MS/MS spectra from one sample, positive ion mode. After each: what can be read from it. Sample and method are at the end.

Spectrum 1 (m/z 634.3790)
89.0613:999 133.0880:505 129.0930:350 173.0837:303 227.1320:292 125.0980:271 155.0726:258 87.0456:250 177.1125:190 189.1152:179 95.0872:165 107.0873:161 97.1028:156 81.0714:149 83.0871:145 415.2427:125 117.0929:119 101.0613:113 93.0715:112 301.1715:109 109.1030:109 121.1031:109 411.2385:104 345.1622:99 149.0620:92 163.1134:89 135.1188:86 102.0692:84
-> Tentative composition C31H56NO12+. This scan alone may not settle the call. Much of the strong signal is not assigned to this ion. Observed at 302 s.

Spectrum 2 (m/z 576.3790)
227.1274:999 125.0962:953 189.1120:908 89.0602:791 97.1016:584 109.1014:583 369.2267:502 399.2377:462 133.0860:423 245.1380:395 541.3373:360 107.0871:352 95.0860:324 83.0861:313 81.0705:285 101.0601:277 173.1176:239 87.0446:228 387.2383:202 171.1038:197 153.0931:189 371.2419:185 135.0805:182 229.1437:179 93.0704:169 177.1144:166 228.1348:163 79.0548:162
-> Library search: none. No formula scored well. Small ions: 173.1176 C9H17O3+, 135.0805 C9H11O+, 125.0962 C8H13O+, 109.1014 C8H13+, 101.0601 C5H9O2+, 97.1016 C7H13+, 95.0860 C7H11+, 93.0704 C7H9+, 89.0602 C4H9O2+, 87.0446 C4H7O2+, 83.0861 C6H11+, 81.0705 C6H9+, 79.0548 C6H7+. Commonly read as 89.0602 (polyethylene glycol unit), though other structures fit. Observed at 302 s.

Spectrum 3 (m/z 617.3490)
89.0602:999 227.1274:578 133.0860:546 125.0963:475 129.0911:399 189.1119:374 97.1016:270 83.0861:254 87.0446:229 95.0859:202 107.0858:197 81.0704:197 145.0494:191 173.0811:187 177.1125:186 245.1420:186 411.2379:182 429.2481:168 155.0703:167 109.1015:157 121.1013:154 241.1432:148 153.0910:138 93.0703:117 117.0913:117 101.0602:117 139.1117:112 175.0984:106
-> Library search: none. No formula scored well. Small ions: 173.0811 C8H13O4+, 155.0703 C8H11O3+, 139.1117 C9H15O+, 129.0911 C7H13O2+, 125.0963 C8H13O+, 121.1013 C9H13+, 117.0913 C6H13O2+, 109.1015 C8H13+, 107.0858 C8H11+, 101.0602 C5H9O2+, 97.1016 C7H13+, 95.0859 C7H11+, 93.0703 C7H9+, 89.0602 C4H9O2+, 87.0446 C4H7O2+, 83.0861 C6H11+, 81.0704 C6H9+. Commonly read as 89.0602 (polyethylene glycol unit), though other structures fit. Observed at 301 s.

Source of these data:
Listed for the study as a whole: Homo sapiens, environmental samples
Instrument: Orbitrap (Q-Exactive)
Preparation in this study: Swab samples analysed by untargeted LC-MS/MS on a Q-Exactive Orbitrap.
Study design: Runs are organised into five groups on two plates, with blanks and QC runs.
Material: swab
Repository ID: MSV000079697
